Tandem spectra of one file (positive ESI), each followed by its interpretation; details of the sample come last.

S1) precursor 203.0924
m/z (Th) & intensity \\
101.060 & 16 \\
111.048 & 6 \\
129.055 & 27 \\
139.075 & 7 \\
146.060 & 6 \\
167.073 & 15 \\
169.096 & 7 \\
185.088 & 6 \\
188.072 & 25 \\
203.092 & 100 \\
Ion formula probably C9H15O5+. May be an in-source fragment. Retention 1.6 min.

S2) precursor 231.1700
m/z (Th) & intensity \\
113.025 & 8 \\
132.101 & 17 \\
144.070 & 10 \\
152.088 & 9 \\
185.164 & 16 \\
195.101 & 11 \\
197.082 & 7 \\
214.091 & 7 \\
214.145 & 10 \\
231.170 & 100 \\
Ion formula probably C11H23N2O3+. Retention 1.6 min.

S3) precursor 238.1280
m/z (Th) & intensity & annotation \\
101.059 & 27 & C5H9O2+ \\
111.043 & 15 & C6H7O2+ \\
129.055 & 19 & C6H9O3+ \\
147.065 & 19 & C6H11O4+ (C3H9NO2 lost) \\
163.077 & 7 &  \\
179.067 & 8 &  \\
203.090 & 100 & C9H15O5+ (H2O + NH3 lost) \\
204.094 & 25 &  \\
219.051 & 7 &  \\
221.102 & 27 & C9H17O6+ (NH3 lost) \\
Ion formula probably C9H20NO6+. Confidence 0.83. Retention 1.6 min.

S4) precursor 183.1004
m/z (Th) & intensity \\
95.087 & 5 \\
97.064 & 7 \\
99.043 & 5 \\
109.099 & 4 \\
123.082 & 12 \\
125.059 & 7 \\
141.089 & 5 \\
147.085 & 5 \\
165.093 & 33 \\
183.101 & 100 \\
Ion formula probably C10H15O3+. A better scan would help confirm this. Retention 1.6 min.

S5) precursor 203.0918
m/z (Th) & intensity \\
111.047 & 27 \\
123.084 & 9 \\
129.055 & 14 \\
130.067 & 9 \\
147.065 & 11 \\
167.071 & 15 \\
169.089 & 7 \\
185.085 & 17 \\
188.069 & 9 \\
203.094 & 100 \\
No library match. No formula scored well. Neutral losses: 2 H2O to 167.071. Fragments with one fitting formula: 129.055 C6H9O3+. Retention 1.6 min.

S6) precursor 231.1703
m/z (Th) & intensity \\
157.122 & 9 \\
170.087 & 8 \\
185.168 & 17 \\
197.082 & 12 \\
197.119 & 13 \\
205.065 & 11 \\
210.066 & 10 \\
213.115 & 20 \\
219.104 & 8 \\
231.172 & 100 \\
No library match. No formula scored well. Retention 1.6 min.

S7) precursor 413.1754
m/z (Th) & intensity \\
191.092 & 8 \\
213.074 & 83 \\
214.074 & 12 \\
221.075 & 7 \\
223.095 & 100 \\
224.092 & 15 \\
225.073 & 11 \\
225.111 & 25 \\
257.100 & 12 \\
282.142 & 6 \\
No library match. Candidate ion formulas, none certain: C19H29N2O6S+ (score 0.13, explains 87%). Retention 1.6 min.

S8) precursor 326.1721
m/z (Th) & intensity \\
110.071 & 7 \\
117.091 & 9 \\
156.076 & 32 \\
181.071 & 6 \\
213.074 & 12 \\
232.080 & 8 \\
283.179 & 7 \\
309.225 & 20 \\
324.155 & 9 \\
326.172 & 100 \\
Ion formula probably C15H24N3O5+. This spectrum alone may not be enough to confirm it. Retention 1.7 min.

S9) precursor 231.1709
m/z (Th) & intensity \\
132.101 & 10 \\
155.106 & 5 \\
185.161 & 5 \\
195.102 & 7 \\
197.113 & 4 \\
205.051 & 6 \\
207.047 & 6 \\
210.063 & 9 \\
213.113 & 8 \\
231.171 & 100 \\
Ion formula probably C11H23N2O3+. A better scan would help confirm this. Retention 1.7 min.

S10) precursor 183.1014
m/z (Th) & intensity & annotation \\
95.088 & 4 &  \\
109.100 & 5 &  \\
123.080 & 16 & C8H11O+ (C2H4O2 lost) \\
125.060 & 11 & C7H9O2+ (C3H6O lost) \\
155.106 & 13 & C9H15O2+ (CO lost) \\
159.965 & 6 &  \\
165.054 & 5 &  \\
165.090 & 30 & C10H13O2+ (H2O lost) \\
167.071 & 4 & C9H11O3+ (CH4 lost) \\
183.100 & 100 & C10H15O3+ (precursor) \\
Likely formula C10H14O3 ([M+H]+, ion C10H15O3+). A better scan would help confirm this. Confidence 0.84. Retention 1.7 min.

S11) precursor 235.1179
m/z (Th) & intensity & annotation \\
101.059 & 7 & C5H9O2+ \\
111.043 & 13 & C6H7O2+ \\
128.071 & 5 &  \\
155.071 & 16 &  \\
155.108 & 4 &  \\
173.081 & 88 & C8H13O4+ (C2H6O2 lost) \\
174.085 & 5 &  \\
217.068 & 4 &  \\
217.107 & 100 & C10H17O5+ (H2O lost) \\
218.107 & 9 &  \\
Ion formula probably C10H19O6+. This ion alone may not settle the call. Confidence 0.88. Retention 1.8 min.

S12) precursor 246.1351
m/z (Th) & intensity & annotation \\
99.044 & 9 & C5H7O2+ \\
104.032 & 9 &  \\
125.063 & 12 &  \\
132.028 & 100 & C4H6NO4+ \\
153.091 & 13 & C9H13O2+ (C2H7NO3 lost) \\
200.124 & 16 &  \\
211.094 & 10 &  \\
229.071 & 13 &  \\
229.139 & 15 &  \\
246.133 & 32 & C11H20NO5+ (precursor) \\
Ion formula probably C11H20NO5+. A better scan would help confirm this. Confidence 0.74. Retention 1.8 min.

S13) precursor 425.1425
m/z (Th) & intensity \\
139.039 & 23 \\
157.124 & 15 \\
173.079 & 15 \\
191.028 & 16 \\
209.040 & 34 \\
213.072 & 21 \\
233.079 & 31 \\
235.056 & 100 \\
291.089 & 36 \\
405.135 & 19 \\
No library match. No formula scored well. Neutral losses: HF to 405.135. Fragments with one fitting formula: 139.039 C7H7O3+. Retention 1.8 min.

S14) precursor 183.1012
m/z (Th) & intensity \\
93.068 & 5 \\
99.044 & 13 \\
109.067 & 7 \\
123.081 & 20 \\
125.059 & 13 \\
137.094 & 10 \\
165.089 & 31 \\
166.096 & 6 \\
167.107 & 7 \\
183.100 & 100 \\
The ion is C10H15O3+. A better scan would help confirm this. Retention 1.8 min.

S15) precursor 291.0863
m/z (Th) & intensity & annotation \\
123.044 & 75 & C7H7O2+ \\
139.039 & 100 & C7H7O3+ \\
161.060 & 13 & C10H9O2+ \\
165.055 & 25 & C9H9O3+ \\
169.046 & 8 &  \\
173.081 & 13 &  \\
176.057 & 10 &  \\
191.095 & 9 &  \\
207.067 & 27 &  \\
291.087 & 89 & C15H15O6+ (precursor) \\
The ion is C15H15O6+. A better scan would help confirm this. Confidence 0.98. Retention 1.9 min.
Candidates for C15H14O6 [M+H]+, with the chance of each: 0.32 epicatechin, Oc1cc(O)c2c(c1)OC(c1ccc(O)c(O)c1)C(O)C2; 0.03 3`,4,4`,5,7-Pentahydroxyflavan, Oc1cc(O)c2c(c1)OC(c1ccc(O)c(O)c1)CC2O; 0.03 O=C1C=CC(C2Oc3cc(O)cc(O)c3CC2O)CC1=O; 0.62 something else

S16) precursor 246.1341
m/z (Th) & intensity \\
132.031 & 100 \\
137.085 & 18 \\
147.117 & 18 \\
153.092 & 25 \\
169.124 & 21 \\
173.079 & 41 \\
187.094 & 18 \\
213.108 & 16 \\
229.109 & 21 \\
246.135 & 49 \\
Ion formula probably C11H20NO5+. A better scan would help confirm this. Some main peaks are unassigned, so the spectrum may be mixed. Retention 1.9 min.

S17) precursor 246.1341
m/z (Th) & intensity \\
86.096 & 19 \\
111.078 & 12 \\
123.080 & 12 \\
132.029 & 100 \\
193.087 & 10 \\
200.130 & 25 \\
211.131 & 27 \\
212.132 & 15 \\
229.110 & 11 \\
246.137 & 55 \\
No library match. No formula scored well. Neutral losses: CH2O2 to 200.130. Fragments with one fitting formula: 86.096 C5H12N+. Possible markers: 86.096 (leucine or isoleucine immonium). Retention 1.9 min.

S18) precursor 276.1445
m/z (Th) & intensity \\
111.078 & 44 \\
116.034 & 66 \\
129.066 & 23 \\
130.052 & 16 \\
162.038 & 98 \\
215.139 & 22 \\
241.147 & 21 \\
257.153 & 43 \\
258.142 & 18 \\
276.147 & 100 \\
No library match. No formula scored well. Fragments with one fitting formula: 116.034 C4H6NO3+. Retention 2.0 min.

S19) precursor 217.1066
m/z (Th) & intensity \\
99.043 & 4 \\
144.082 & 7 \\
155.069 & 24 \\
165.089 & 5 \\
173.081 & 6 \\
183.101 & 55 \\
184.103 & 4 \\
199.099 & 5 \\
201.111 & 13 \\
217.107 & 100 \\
Ion formula probably C10H17O5+. Retention 2.0 min.

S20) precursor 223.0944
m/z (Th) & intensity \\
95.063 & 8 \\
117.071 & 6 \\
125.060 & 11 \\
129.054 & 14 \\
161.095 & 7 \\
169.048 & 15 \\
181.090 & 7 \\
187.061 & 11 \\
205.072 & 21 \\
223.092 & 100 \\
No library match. No formula scored well. Retention 2.0 min.

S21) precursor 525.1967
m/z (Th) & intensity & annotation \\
123.044 & 14 & C7H7O2+ \\
139.039 & 27 & C7H7O3+ \\
140.042 & 4 &  \\
165.054 & 10 & C9H9O3+ \\
207.065 & 4 & C11H11O4+ \\
217.107 & 5 & C10H17O5+ \\
257.098 & 8 &  \\
289.040 & 9 & C7H13O12+ \\
291.087 & 100 & C15H15O6+ \\
292.088 & 16 &  \\
Ion formula probably C25H33O12+. Confidence 0.51. Retention 2.1 min.

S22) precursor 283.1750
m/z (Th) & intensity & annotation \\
89.059 & 17 & C4H9O2+ \\
133.085 & 57 & C6H13O3+ \\
139.045 & 9 &  \\
177.113 & 9 & C8H17O4+ \\
195.123 & 7 & C8H19O5+ (C4H8O2 lost) \\
239.150 & 13 & C10H23O6+ (C2H4O lost) \\
265.134 & 7 &  \\
267.158 & 7 &  \\
281.143 & 8 &  \\
283.175 & 100 & C12H27O7+ (precursor) \\
Tentatively Hexaethylene glycol, OCCOCCOCCOCCOCCOCCO (C12H26O7, [M+H]+). Class: Organooxygen compounds. Confidence 0.58. Retention 2.2 min.
Candidates for C12H26O7 [M+H]+, with the chance of each: 0.58 Hexaethylene glycol, OCCOCCOCCOCCOCCOCCO; 0.42 something else

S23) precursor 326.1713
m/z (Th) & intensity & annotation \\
103.037 & 7 &  \\
133.085 & 7 & C6H13O3+ \\
156.078 & 5 &  \\
265.133 & 6 &  \\
280.165 & 58 & C14H22N3O3+ (CH2O2 lost) \\
281.169 & 13 &  \\
291.143 & 6 &  \\
309.231 & 14 &  \\
311.130 & 7 &  \\
326.171 & 100 & C15H24N3O5+ (precursor) \\
Ion formula probably C15H24N3O5+. A better scan would help confirm this. Confidence 0.68. Retention 2.2 min.
Candidates for C15H23N3O5 [M+H]+, with the chance of each: 0.13 O=C(O)CCCCCCCC(=O)NC(Cc1cnc[nH]1)C(=O)O (in silico); 0.87 something else

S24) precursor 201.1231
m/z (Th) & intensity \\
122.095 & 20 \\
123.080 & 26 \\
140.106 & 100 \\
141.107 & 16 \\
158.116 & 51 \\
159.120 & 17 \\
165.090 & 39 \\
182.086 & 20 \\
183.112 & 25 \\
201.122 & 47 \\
Likely formula C9H16N2O3 ([M+H]+, ion C9H17N2O3+). Retention 2.2 min.

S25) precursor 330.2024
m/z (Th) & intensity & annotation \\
85.041 & 10 &  \\
120.083 & 8 &  \\
149.059 & 39 & C9H9O2+ \\
182.089 & 7 &  \\
197.125 & 7 &  \\
200.105 & 35 & C11H15NNaO+ \\
215.139 & 8 & C13H20NaO+ \\
312.195 & 8 & C18H27NNaO2+ (H2O lost) \\
328.174 & 7 &  \\
330.203 & 100 & C18H29NNaO3+ (precursor) \\
Ion formula probably C18H29NNaO3+. A better scan would help confirm this. Confidence 0.68. Retention 2.3 min.
Candidates for C18H29NO3 [M+Na]+, with the chance of each: 0.16 Dihydrocapsaicin, COc1cc(CNC(=O)CCCCCCC(C)C)ccc1O; 0.03 n-vanillyldecanamide, CCCCCCCCCC(=O)NCc1ccc(O)c(OC)c1; 0.81 something else

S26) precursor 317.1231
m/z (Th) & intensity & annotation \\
102.091 & 100 &  \\
149.060 & 48 & C9H9O2+ \\
182.058 & 33 & C9H10O4+• \\
194.055 & 60 &  \\
197.080 & 63 & C10H13O4+ \\
209.081 & 57 & C11H13O4+ \\
227.091 & 48 & C11H15O5+ (C3H6O3 lost) \\
251.090 & 38 & C13H15O5+ (CH6O3 lost) \\
263.091 & 43 & C14H15O5+ (3 H2O lost) \\
281.104 & 65 &  \\
The ion is C14H21O8+. May be an in-source fragment. Confidence 1.00. Retention 2.3 min.

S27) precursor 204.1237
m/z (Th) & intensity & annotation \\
81.072 & 5 &  \\
95.086 & 6 & C7H11+ \\
123.079 & 32 &  \\
125.060 & 6 & C7H9O2+ (C2H9NO2 lost) \\
147.062 & 7 &  \\
151.075 & 14 & C9H11O2+ (2 H2O + NH3 lost) \\
169.084 & 16 & C9H13O3+ (H2O + NH3 lost) \\
185.121 & 5 &  \\
187.096 & 100 & C9H15O4+ (NH3 lost) \\
188.098 & 14 &  \\
Likely formula C9H14O4 ([M+NH4]+, ion C9H18NO4+). A better scan would help confirm this. Confidence 0.90. Retention 2.3 min.

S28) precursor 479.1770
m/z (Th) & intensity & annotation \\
185.081 & 96 & C9H13O4+ \\
194.058 & 35 & C10H10O4+• \\
197.081 & 41 & C10H13O4+ \\
209.081 & 100 & C11H13O4+ \\
217.108 & 48 & C10H17O5+ \\
227.091 & 64 & C11H15O5+ \\
235.120 & 36 &  \\
243.132 & 45 &  \\
263.092 & 31 & C14H15O5+ \\
281.104 & 45 &  \\
[M+H]+ of C20H30O13; probably Kelampayoside A, COc1cc(OC2OC(COC3OCC(O)(CO)C3O)C(O)C(O)C2O)cc(OC)c1OC or a near isomer. Confidence 0.86. Retention 2.3 min.
Candidates for C20H30O13 [M+H]+, with the chance of each: 0.23 Kelampayoside A, COc1cc(OC2OC(COC3OCC(O)(CO)C3O)C(O)C(O)C2O)cc(OC)c1OC; 0.03 COc1cc(OC2OC(COC3OCC(O)C(O)C3O)C(O)C(O)C2O)cc(OC)c1OC; 0.74 something else

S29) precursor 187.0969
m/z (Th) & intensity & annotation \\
95.085 & 22 & C7H11+ (C2H4O4 lost) \\
105.070 & 7 & C8H9+ (CH6O4 lost) \\
123.081 & 48 & C8H11O+ (CH2O2 + H2O lost) \\
141.090 & 15 & C8H13O2+ (CH2O2 lost) \\
151.077 & 41 &  \\
169.086 & 38 & C9H13O3+ (H2O lost) \\
170.088 & 11 &  \\
170.118 & 9 &  \\
171.103 & 9 &  \\
187.097 & 100 & C9H15O4+ (precursor) \\
Likely formula C9H14O4 ([M+H]+, ion C9H15O4+). A better scan would help confirm this. Confidence 0.91. Retention 2.3 min.

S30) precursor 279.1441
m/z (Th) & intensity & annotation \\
101.058 & 4 &  \\
111.044 & 12 & C6H7O2+ \\
155.071 & 36 &  \\
173.080 & 100 & C8H13O4+ \\
174.082 & 13 &  \\
217.107 & 52 & C10H17O5+ (C2H6O2 lost) \\
218.114 & 4 &  \\
259.073 & 7 &  \\
261.133 & 85 & C12H21O6+ (H2O lost) \\
262.137 & 14 &  \\
[M+H]+ of C12H22O7; a weak lead is O=C(CCCCC(=O)OCCOCCO)OCCO or something close to it. Confidence 0.52. Retention 2.3 min.
Candidates for C12H22O7 [M+H]+, with the chance of each: 0.27 O=C(CCCCC(=O)OCCOCCO)OCCO; 0.03 6-[2-[2-(2-hydroxyethoxy)ethoxy]ethoxy]-6-oxohexanoic acid, O=C(O)CCCCC(=O)OCCOCCOCCO; 0.70 something else

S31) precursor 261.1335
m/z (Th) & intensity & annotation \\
113.059 & 2 & C6H9O2+ \\
155.070 & 25 & C8H11O3+ \\
156.073 & 3 &  \\
173.080 & 14 & C8H13O4+ (C4H8O2 lost) \\
207.103 & 2 & C12H15O3+ (3 H2O lost) \\
217.107 & 4 & C10H17O5+ (C2H4O lost) \\
225.114 & 3 &  \\
243.125 & 6 &  \\
245.137 & 5 &  \\
261.134 & 100 & C12H21O6+ (precursor) \\
Ion formula probably C12H21O6+. A better scan would help confirm this. Confidence 0.79. Retention 2.4 min.

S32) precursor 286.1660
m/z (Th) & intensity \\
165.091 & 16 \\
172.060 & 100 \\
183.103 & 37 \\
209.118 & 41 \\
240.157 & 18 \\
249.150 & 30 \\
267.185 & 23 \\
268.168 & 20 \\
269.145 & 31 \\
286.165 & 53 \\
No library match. No formula scored well. Retention 2.4 min.

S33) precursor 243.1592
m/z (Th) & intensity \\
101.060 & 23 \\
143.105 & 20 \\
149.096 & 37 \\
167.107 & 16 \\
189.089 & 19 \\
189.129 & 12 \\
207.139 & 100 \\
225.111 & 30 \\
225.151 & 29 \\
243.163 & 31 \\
Ion formula probably C13H23O4+. Retention 2.5 min.

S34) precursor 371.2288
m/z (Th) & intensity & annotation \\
89.060 & 21 & C4H9O2+ \\
133.085 & 50 & C6H13O3+ \\
134.088 & 5 &  \\
177.111 & 32 & C8H17O4+ \\
195.122 & 5 & C8H19O5+ \\
204.101 & 5 &  \\
221.136 & 8 &  \\
222.109 & 6 &  \\
283.163 & 4 &  \\
371.228 & 100 & C16H35O9+ (precursor) \\
Ion formula probably C16H35O9+. Confidence 0.79. Retention 2.5 min.

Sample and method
Study organism: Homo sapiens
Instrument: maXis
Preparation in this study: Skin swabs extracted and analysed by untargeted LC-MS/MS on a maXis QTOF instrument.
Study design: Skin swabs from people with psoriasis and healthy volunteers were sampled at several body sites (leg, arm, back, hand) to map skin molecules. The design compares psoriasis with healthy skin and includes swab blanks, buffer blanks and QC mixes.
Dataset: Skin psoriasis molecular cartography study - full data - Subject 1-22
